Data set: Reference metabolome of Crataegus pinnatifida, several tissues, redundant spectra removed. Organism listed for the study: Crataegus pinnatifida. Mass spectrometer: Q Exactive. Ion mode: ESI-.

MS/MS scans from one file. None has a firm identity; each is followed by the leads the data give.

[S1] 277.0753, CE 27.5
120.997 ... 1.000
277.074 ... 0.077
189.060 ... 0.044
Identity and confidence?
Formula candidates: C11H17O6S- 0.75. The first would be C11H18O6S as [M-H]-. If C11H17O6S-: main product ions: 189.060 C8H13O3S-, 120.997 C3H5O3S-. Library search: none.

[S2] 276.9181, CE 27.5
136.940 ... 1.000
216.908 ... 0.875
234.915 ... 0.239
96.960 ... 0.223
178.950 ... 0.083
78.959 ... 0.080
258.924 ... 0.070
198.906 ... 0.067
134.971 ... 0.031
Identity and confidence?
Reads as inorganic or metal-containing ion.

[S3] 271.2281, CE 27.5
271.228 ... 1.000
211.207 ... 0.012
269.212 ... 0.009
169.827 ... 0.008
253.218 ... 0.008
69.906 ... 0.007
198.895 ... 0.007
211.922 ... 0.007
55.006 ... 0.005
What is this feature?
The ion is C16H31O3-.
